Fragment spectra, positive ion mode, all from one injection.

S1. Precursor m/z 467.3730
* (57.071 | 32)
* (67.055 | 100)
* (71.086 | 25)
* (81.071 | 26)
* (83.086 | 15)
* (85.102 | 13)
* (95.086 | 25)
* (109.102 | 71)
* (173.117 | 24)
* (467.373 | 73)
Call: Tentative composition C28H51O5+. (p = 0.81). Collision energy 27.5.
Fragment ions: 57.071 = C4H9+; 67.055 = C5H7+; 71.086 = C5H11+; 81.071 = C6H9+; 83.086 = C6H11+; 85.102 = C6H13+; 95.086 = C7H11+; 109.102 = C8H13+; 173.117 = C9H17O3+; 467.373 = precursor

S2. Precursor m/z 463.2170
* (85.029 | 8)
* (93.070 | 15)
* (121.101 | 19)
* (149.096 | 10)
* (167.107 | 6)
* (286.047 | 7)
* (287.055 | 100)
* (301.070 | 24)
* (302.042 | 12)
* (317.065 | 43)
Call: Tentative composition C21H35O11+. Some main peaks are unassigned, so the spectrum may be mixed. Collision energy 27.5.

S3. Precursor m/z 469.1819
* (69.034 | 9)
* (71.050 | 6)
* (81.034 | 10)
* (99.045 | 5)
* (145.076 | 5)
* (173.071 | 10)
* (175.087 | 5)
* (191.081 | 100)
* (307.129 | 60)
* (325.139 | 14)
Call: Neutral losses: C6H10O5 to 307.129. Tentative formulas, best first: C21H29N2O10+ (score 0.24, explains 71%). Collision energy 27.5.

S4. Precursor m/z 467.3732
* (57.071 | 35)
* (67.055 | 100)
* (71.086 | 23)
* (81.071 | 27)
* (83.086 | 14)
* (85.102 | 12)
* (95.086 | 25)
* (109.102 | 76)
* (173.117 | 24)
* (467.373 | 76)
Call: Tentative composition C28H51O5+. (p = 0.81). Collision energy 27.5.
Fragment ions: 57.071 = C4H9+; 67.055 = C5H7+; 71.086 = C5H11+; 81.071 = C6H9+; 83.086 = C6H11+; 85.102 = C6H13+; 95.086 = C7H11+; 109.102 = C8H13+; 173.117 = C9H17O3+; 467.373 = precursor

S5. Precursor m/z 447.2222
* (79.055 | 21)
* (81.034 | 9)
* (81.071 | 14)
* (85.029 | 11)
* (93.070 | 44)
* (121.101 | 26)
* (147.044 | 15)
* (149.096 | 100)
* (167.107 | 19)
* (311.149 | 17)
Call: Likely formula C21H34O10 ([M+H]+, ion C21H35O10+). Class: Saccharolipids. (p = 0.80). Collision energy 27.5.
Fragment ions: 79.055 = C6H7+; 81.034 = C5H5O+; 81.071 = C6H9+; 85.029 = C4H5O2+; 93.070 = C7H9+; 121.101 = C9H13+; 147.044 = C9H7O2+; 149.096 = C10H13O+; 167.107 = C10H15O2+; 311.149 = C16H23O6+ (loss of C5H12O4)

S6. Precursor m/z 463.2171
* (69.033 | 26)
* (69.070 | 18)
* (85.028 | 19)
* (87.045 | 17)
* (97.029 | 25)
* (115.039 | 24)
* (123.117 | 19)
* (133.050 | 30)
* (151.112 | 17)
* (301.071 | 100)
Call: Composition C21H35O11+; not identified further. (p = 0.99). Collision energy 27.5.
Fragment ions: 69.033 = C4H5O+; 69.070 = C5H9+; 85.028 = C4H5O2+; 87.045 = C4H7O2+; 97.029 = C5H5O2+; 115.039 = C5H7O3+; 123.117 = C9H15+; 133.050 = C5H9O4+; 151.112 = C10H15O+

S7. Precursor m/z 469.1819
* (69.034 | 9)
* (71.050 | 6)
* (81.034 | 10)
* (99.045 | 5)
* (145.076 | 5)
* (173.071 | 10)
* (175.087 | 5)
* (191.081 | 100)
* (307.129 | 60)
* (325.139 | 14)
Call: Tentative composition C21H29N2O10+. (p = 0.85). Collision energy 27.5.
Fragment ions: 69.034 = C4H5O+; 71.050 = C4H7O+; 81.034 = C5H5O+; 99.045 = C5H7O2+; 145.076 = C9H9N2+; 173.071 = C10H9N2O+; 175.087 = C10H11N2O+; 191.081 = C10H11N2O2+; 307.129 = C15H19N2O5+ (loss of C6H10O5); 325.139 = C15H21N2O6+ (loss of C6H8O4)

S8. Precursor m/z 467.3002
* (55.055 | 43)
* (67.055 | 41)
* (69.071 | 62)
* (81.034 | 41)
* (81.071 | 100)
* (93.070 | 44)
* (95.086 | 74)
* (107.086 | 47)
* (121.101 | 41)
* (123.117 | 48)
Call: Tentative composition C26H43O7+. (p = 0.78). Collision energy 27.5.
Fragment ions: 55.055 = C4H7+; 67.055 = C5H7+; 69.071 = C5H9+; 81.034 = C5H5O+; 81.071 = C6H9+; 93.070 = C7H9+; 95.086 = C7H11+; 107.086 = C8H11+; 121.101 = C9H13+; 123.117 = C9H15+

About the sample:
Organism listed for the study: Carya illinoinensis
Mass spectrometer: Q Exactive
Project: Reference metabolome of Carya illinoinensis, several tissues, redundant spectra removed
